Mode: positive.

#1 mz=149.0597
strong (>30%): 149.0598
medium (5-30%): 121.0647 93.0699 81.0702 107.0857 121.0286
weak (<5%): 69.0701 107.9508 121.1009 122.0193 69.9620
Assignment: Neutral losses: CO to 121.0647, C2H4 to 121.0286. Likely formula C9H8O2 ([M+H]+, ion C9H9O2+). Estimated probability 0.79. RT 216 s.
Candidates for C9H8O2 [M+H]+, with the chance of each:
  bicyclo[3.3.1]nona-1(8),4-diene-2,3-dione, O=C1C=C2CCC=C(C2)C1=O (0.12)
  5,6-dihydro-3H-indene-1,2-dione, O=C1CC2=CCCC=C2C1=O (0.04)
  other (0.84)

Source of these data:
Sample origin: Rattus norvegicus
Instrument: Q Exactive
Study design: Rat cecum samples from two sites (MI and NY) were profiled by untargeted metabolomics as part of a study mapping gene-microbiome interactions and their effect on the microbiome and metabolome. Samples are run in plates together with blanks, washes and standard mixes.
Sample: extract: 50% MeOH; setting: site MI; material: cecum; method: C18 reverse phase, positive mode, Q Exactive
Dataset: CMI - SEED - Cecum Metabolomics
Repository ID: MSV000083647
